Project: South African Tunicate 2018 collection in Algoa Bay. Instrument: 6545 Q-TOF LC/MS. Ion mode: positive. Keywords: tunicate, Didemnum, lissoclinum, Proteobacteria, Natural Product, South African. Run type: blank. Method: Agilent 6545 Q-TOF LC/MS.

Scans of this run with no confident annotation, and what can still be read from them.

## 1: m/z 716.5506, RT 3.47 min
57.0321	12.9
57.0691	52.6 <C4H9+>
69.0703	21.0 <C5H9+>
71.0846	23.7 <C5H11+>
73.0677	11.2
85.1007	39.0 <C6H13+>
87.0441	55.3 <C4H7O2+>
89.0601	100.0 <C4H9O2+>
90.0646	8.7
97.1002	3.9
234.0724	5.1
262.1133	8.3
281.0477	3.8
Interpretation: [M+NH4]+ of C36H74O12; a weak lead is CCCCCCCCCCCCCCOCCOCCOCCOCCOCCOCCOCCOCCOCCOCCOCCO or something close to it.
Ranked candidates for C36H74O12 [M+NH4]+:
CCCCCCCCCCCCCCOCCOCCOCCOCCOCCOCCOCCOCCOCCOCCOCCO (0.60)
other (0.40)

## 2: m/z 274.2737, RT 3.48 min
57.0705	53.0 <C4H9+>
57.9355	9.9
58.0662	21.3
59.0495	65.0 <C3H7O+>
65.0400	16.3
70.0649	100.0 <C4H8N+>
71.0872	13.5
72.0893	13.8
88.0748	30.2 <C4H10NO+ (C12H26O lost)>
90.9018	8.2
93.0685	17.1
105.0688	6.4
107.0828	17.5
130.0107	4.8
166.0770	4.4
212.2359	24.5
238.9346	24.0
239.8731	22.6
Interpretation: [M+H]+ of C16H35NO2; a weak lead is Lauryldiethanolamine, CCCCCCCCCCCCN(CCO)CCO or something close to it.
Ranked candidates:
Lauryldiethanolamine, CCCCCCCCCCCCN(CCO)CCO as [M+H]+ (0.24)
3-[decyl(3-hydroxypropyl)amino]propan-1-ol, CCCCCCCCCCN(CCCO)CCCO as [M+H]+ (0.10)
Palmitic acid, CCCCCCCCCCCCCCCC(=O)O as [M+NH4]+ (0.08)
other (0.58)

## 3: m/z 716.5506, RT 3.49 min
57.0693	18.1 <C4H9+>
58.0723	11.3
69.0691	25.2 <C5H9+>
71.0844	6.7
83.0849	8.2 <C6H11+>
85.0989	12.3
87.0441	6.3 <C4H7O2+>
89.0594	100.0 <C4H9O2+>
91.0743	6.0
102.0679	11.6
123.0406	7.0
133.0856	24.2 <C6H13O3+>
166.9113	11.0
177.1119	13.4 <C8H17O4+>
197.0758	11.0
281.0497	7.4
402.7876	7.1
603.0616	8.2
Interpretation: [M+NH4]+ of C36H74O12; a weak lead is CCCCCCCCCCCCCCOCCOCCOCCOCCOCCOCCOCCOCCOCCOCCOCCO or something close to it.
Ranked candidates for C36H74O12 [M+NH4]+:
CCCCCCCCCCCCCCOCCOCCOCCOCCOCCOCCOCCOCCOCCOCCOCCO (0.38)
CCCCCCCCCCCCOCC(CC)OCCOCCOCCOCCOCCOCCOCCOCCOCCOCCO (0.10)
CCCCCCCCOCCOCCOCCOCCOCCOCCOCCOCCOCCOCCOCCOCCCCCC (0.06)
CCCCCCCCCCCCOCCCCOCCOCCOCCOCCOCCOCCOCCOCCOCCOCCO (0.04)
CCCCCCCOCCOCCOCCOCCOCCOCCOCCOCCOCCOCCOCCOCCCCCCC (0.03)
other (0.39)

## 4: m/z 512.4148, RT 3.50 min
56.0582	32.9
57.0695	84.3 <C4H9+>
69.0704	49.8 <C5H9+>
71.0851	20.1 <C5H11+>
85.1005	35.5 <C6H13+>
89.0599	100.0 <C4H9O2+>
100.1122	22.4
107.0474	21.7
133.0841	41.1
186.0175	21.4
314.8409	19.1
325.7629	11.2
332.1892	3.0
358.7705	15.7
451.0973	27.0
455.3506	3.4
Interpretation: Ion formula probably C26H58NO8+.

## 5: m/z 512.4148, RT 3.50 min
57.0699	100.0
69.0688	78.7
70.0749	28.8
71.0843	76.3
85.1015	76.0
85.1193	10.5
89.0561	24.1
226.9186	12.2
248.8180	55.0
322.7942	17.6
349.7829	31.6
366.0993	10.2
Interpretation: The ion is C26H58NO8+. A better scan would help confirm this.

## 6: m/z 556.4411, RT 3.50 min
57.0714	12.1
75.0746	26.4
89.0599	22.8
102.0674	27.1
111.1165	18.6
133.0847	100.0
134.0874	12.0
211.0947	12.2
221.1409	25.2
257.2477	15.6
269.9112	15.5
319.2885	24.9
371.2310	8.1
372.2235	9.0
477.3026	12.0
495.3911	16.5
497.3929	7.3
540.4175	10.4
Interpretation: The ion is C28H62NO9+.

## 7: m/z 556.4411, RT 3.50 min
57.0697	100.0 <C4H9+>
59.0491	12.2 <C3H7O+>
71.0837	7.8
85.1009	8.0 <C6H13+>
132.8882	26.9
168.9644	4.4
223.0926	9.4
314.8786	16.0
329.0460	3.7
413.1037	18.3
Interpretation: Ion C28H62NO9+, likely [M+NH4]+ of C28H58O9; structure open.
Ranked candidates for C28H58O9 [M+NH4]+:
Octaethylene glycol monododecyl ether, CCCCCCCCCCCCOCCOCCOCCOCCOCCOCCOCCOCCO (0.49)
CCCCCCCCOCCOCCOCCOCCOCCOCCOCCOCCOCCCC (0.04)
other (0.47)

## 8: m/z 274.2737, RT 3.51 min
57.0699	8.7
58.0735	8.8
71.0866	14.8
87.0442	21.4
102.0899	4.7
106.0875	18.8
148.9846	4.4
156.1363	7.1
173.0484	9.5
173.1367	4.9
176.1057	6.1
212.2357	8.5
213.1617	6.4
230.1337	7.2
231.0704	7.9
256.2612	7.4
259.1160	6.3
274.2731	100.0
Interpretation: The ion is C16H36NO2+.

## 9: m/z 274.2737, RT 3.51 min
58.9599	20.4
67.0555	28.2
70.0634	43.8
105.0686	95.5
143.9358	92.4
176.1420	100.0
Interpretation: Ion formula probably C16H36NO2+. Some main peaks are unassigned, so the spectrum may be mixed.

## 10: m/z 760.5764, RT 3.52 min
57.0687	15.0
69.0694	18.7 <C5H9+>
71.0862	21.4 <C5H11+>
73.0269	11.4
73.0661	22.9
80.0536	14.3
85.1009	18.9 <C6H13+>
86.1040	7.8
89.0597	100.0 <C4H9O2+>
102.0676	10.6
117.0876	5.7
124.0130	5.7
133.0857	61.7 <C6H13O3+>
141.1636	6.6 <C10H21+>
240.0591	8.2
359.3243	6.4
385.3038	14.5
490.3064	11.9
Interpretation: [M+NH4]+ of C38H78O13; a weak lead is CCCCCCCCCCCCCCOCCOCCOCCOCCOCCOCCOCCOCCOCCOCCOCCOCCO or something close to it.
Ranked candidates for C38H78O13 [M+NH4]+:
CCCCCCCCCCCCCCOCCOCCOCCOCCOCCOCCOCCOCCOCCOCCOCCOCCO (0.38)
CCCCCCCCCCCCCCCCOCCOCCOCCOCCOCC(O)COCC(O)COCCOCCOCCOCCO (0.08)
CCCCCCCCOCCOCCOCCOCCOCCOCCOCCOCCOCCOCCOCCOCCOCCCCCC (0.04)
CCCCCCCCCCOCCOCCOCCOCCOCCOCCOCCOCCOCCOCCOCCOCCOCCCC (0.04)
CCCCCCCOCCOCCOCCOCCOCCOCCOCCOCCOCCOCCOCCOCCOCCCCCCC (0.04)
other (0.42)

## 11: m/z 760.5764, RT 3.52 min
57.0696	97.3 <C4H9+>
70.0716	23.3
71.0867	14.4
73.0275	17.3 <C3H5O2+>
81.0366	6.7
85.1006	50.7 <C6H13+>
87.0443	59.0 <C4H7O2+>
89.0597	100.0 <C4H9O2+>
113.0583	20.3
115.0742	14.0
117.0911	12.5 <C6H13O2+>
123.0429	13.5
127.0151	30.1
127.0748	28.6 <C7H11O2+>
133.0833	5.5
310.8509	8.9
498.9649	5.4
705.4025	3.2
Interpretation: Ion C38H82NO13+, likely [M+NH4]+ of C38H78O13; structure open. Class: Organooxygen compounds. A better scan would help confirm this.
Ranked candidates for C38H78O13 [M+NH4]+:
CCCCCCCCCCCCCCOCCOCCOCCOCCOCCOCCOCCOCCOCCOCCOCCOCCO (0.38)
CCCCCCCCCCCCOCCOCCOCCOCCOCCOCCOCCOCCOCCOCCOCCOCCOCC (0.03)
other (0.59)

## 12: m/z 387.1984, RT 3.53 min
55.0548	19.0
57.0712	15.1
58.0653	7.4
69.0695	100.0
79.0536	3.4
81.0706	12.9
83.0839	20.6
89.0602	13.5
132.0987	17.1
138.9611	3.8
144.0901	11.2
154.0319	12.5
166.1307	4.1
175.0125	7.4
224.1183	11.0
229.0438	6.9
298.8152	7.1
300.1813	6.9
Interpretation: Small ions: 89.0602 C4H9O2+, 81.0706 C6H9+, 69.0695 C5H9+, 58.0653 C3H8N+, 55.0548 C4H7+.

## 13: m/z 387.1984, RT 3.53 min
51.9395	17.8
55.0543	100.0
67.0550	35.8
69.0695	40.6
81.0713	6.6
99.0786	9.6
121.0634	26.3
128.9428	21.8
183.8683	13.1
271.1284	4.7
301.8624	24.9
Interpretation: Small ions: 69.0695 C5H9+, 67.0550 C5H7+, 55.0543 C4H7+.

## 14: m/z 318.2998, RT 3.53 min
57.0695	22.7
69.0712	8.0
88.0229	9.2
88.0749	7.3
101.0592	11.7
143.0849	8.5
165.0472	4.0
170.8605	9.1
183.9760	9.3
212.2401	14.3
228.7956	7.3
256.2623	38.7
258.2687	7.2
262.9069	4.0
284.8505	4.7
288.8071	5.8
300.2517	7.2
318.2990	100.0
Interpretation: Ion C18H40NO3+, likely [M+H]+ of C18H39NO3; structure open.

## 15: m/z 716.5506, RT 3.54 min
57.0695	16.4 <C4H9+>
71.0876	16.2
87.0449	25.1 <C4H7O2+>
89.0599	100.0 <C4H9O2+>
117.0915	24.3 <C6H13O2+>
131.0698	32.9 <C6H11O3+>
133.0856	71.4 <C6H13O3+>
134.0876	16.6
177.1116	82.2 <C8H17O4+>
243.1513	28.1
263.1435	17.9 <C19H19O+>
301.0737	22.4
329.3074	19.9 <C23H39N+•>
503.3017	35.6
699.5204	20.5
700.5234	25.5 <C35H74NO12+ (CH4 lost)>
701.5264	19.4
716.5484	98.3 <C36H78NO12+ (precursor)>
Interpretation: Ion formula probably C36H78NO12+.

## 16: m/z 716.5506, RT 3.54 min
57.0696	32.0 <C4H9+>
67.0147	6.8
69.0692	6.3 <C5H9+>
71.0851	40.5 <C5H11+>
72.0875	5.1
73.0283	15.0 <C3H5O2+>
73.0640	6.6 <C4H9O+>
85.1001	5.6 <C6H13+>
86.1034	8.6
87.0441	9.4 <C4H7O2+>
89.0593	100.0 <C4H9O2+>
101.0602	6.3 <C5H9O2+>
124.0807	4.0
133.0849	29.8 <C6H13O3+>
134.0856	3.2
166.0553	8.6
177.1119	17.7 <C8H17O4+>
221.1367	4.4
Interpretation: [M+NH4]+ of C36H74O12; a weak lead is CCCCCCCCCCCCCCOCCOCCOCCOCCOCCOCCOCCOCCOCCOCCOCCO or something close to it. Class: Organooxygen compounds.
Ranked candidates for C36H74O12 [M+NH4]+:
CCCCCCCCCCCCCCOCCOCCOCCOCCOCCOCCOCCOCCOCCOCCOCCO (0.54)
other (0.46)

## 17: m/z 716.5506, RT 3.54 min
57.0700	24.4 <C4H9+>
67.0161	16.1
71.0851	18.7 <C5H11+>
72.0518	16.2
73.0281	36.9 <C3H5O2+>
73.0648	16.9 <C4H9O+>
85.1004	10.9 <C6H13+>
87.0443	15.8 <C4H7O2+>
89.0597	100.0 <C4H9O2+>
113.0579	3.0
133.0854	15.7 <C6H13O3+>
135.0762	9.3
155.0661	4.4
437.2350	16.2
660.2061	7.5
Interpretation: Ion formula probably C36H78NO12+.
Ranked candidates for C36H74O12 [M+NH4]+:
CCCCCCCCCCCCCCOCCOCCOCCOCCOCCOCCOCCOCCOCCOCCOCCO (0.34)
other (0.66)

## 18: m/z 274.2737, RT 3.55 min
55.0551	15.3 <C4H7+>
57.0691	18.3 <C4H9+>
59.0492	20.5 <C3H7O+>
85.1005	15.8 <C6H13+ (C10H23NO2 lost)>
87.0426	25.5
88.0754	24.6 <C4H10NO+ (C12H26O lost)>
123.0543	5.6
123.0798	5.6
147.9579	15.1
186.9736	7.9
187.9116	9.6
188.9315	11.0
212.1489	7.1
212.2365	33.5 <C14H30N+ (C2H6O2 lost)>
221.1158	6.4
256.2615	10.6
258.8928	5.2
274.2751	100.0 <C16H36NO2+ (precursor)>
Interpretation: The ion is C16H36NO2+.
Ranked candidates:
Palmitic acid, CCCCCCCCCCCCCCCC(=O)O as [M+NH4]+ (0.30)
Lauryldiethanolamine, CCCCCCCCCCCCN(CCO)CCO as [M+H]+ (0.10)
other (0.60)

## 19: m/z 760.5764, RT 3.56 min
57.0697	41.0 <C4H9+>
67.0156	19.2
71.0847	48.6 <C5H11+>
73.0278	27.4 <C3H5O2+>
74.0326	3.6
85.1013	14.5 <C6H13+>
87.0441	19.2 <C4H7O2+>
88.0411	20.1
89.0590	100.0 <C4H9O2+>
90.0624	33.0
109.0992	17.8
133.0870	4.9
184.0765	17.0 <C12H10NO+>
340.1980	3.5
504.7355	4.4
693.4647	3.8
705.3689	17.2
Interpretation: [M+NH4]+ of C38H78O13; a weak lead is CCCCCCCCCCCCCCOCCOCCOCCOCCOCCOCCOCCOCCOCCOCCOCCOCCO or something close to it. Class: Organooxygen compounds.
Ranked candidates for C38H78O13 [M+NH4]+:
CCCCCCCCCCCCCCOCCOCCOCCOCCOCCOCCOCCOCCOCCOCCOCCOCCO (0.27)
CCCCCCCCCCCCOCCOCCOCCOCCOCCOCCOCCOCCOCCOCCOCCOCCOCC (0.04)
other (0.69)

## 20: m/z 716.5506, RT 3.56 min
57.0691	7.6 <C4H9+>
71.0851	53.4 <C5H11+>
73.0641	17.6 <C4H9O+>
85.1004	22.4 <C6H13+>
87.0437	31.2 <C4H7O2+>
89.0593	100.0 <C4H9O2+>
90.0622	24.7
111.0790	9.6
117.0909	11.1 <C6H13O2+>
133.0844	46.0
146.0952	8.4
197.2218	8.6
239.0853	8.0
239.1448	6.5
466.0111	6.3
508.7993	8.4
514.7479	5.6
702.3884	5.3
Interpretation: [M+NH4]+ of C36H74O12; a weak lead is CCCCCCCCCCCCCCOCCOCCOCCOCCOCCOCCOCCOCCOCCOCCOCCO or something close to it. Class: Organooxygen compounds.
Ranked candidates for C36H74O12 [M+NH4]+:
CCCCCCCCCCCCCCOCCOCCOCCOCCOCCOCCOCCOCCOCCOCCOCCO (0.54)
other (0.46)

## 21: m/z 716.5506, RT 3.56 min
55.0579	4.5
57.0709	32.1
71.0862	35.3 <C5H11+>
73.0636	10.0
83.0838	7.8
87.0438	10.5 <C4H7O2+>
89.0590	100.0 <C4H9O2+>
90.0634	11.3
91.0744	3.2
133.0840	10.8
232.9311	3.1
271.8611	9.9
Interpretation: Ion formula probably C36H78NO12+. A better scan would help confirm this.
Ranked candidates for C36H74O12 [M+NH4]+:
CCCCCCCCCCCCCCOCCOCCOCCOCCOCCOCCOCCOCCOCCOCCOCCO (0.12)
other (0.88)

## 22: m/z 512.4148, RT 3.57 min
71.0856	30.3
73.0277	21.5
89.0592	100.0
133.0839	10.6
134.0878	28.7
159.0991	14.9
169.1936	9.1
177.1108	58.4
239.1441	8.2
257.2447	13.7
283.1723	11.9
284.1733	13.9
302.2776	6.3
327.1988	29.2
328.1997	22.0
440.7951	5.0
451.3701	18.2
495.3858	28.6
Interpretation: Ion C26H58NO8+, likely [M+NH4]+ of C26H54O8; structure open.

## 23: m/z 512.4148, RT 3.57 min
57.0699	100.0 <C4H9+>
69.0709	6.8
71.0862	31.1 <C5H11+>
89.0598	83.3 <C4H9O2+>
100.1101	15.4
157.8987	7.7
177.1099	14.5
336.8226	6.1
341.1451	4.2
422.7434	3.3
497.1736	14.3
Interpretation: [M+NH4]+ of C26H54O8; a weak lead is Dodecylheptaglycol, CCCCCCCCCCCCOCCOCCOCCOCCOCCOCCOCCO or something close to it. Class: Organooxygen compounds.
Ranked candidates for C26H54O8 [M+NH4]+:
Dodecylheptaglycol, CCCCCCCCCCCCOCCOCCOCCOCCOCCOCCOCCO (0.51)
other (0.49)

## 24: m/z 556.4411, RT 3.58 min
71.0863	10.8 <C5H11+>
86.1033	13.0
87.0424	36.7
89.0596	100.0 <C4H9O2+>
90.0627	18.1
133.0879	45.2
174.1348	11.7
175.0946	13.5
177.1133	9.9
283.1779	15.8 <C15H25NO4+•>
301.2720	26.4 <C18H37O3+>
373.2260	10.3
425.7237	9.4
451.3553	13.5
460.2797	11.0
483.8856	8.4
530.6905	17.2
539.4104	42.4
Interpretation: Ion formula probably C28H62NO9+. Class: Organooxygen compounds.

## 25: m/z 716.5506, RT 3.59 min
55.0544	7.3 <C4H7+>
57.0699	16.6 <C4H9+>
67.0170	14.6 <C4H3O+>
71.0844	46.9
73.0281	29.5 <C3H5O2+>
73.0638	15.1 <C4H9O+>
85.1007	9.8 <C6H13+>
87.0423	21.3
89.0599	100.0 <C4H9O2+>
90.0618	21.2
117.0896	16.3
124.0436	8.3
133.0843	44.2
134.0887	11.9
175.0954	13.1 <C8H15O4+>
177.1100	15.1
243.2087	7.8
531.7363	6.6
Interpretation: Ion formula probably C36H78NO12+. A better scan would help confirm this.
Ranked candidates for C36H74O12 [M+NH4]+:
CCCCCCCCCCCCCCOCCOCCOCCOCCOCCOCCOCCOCCOCCOCCOCCO (0.12)
other (0.88)
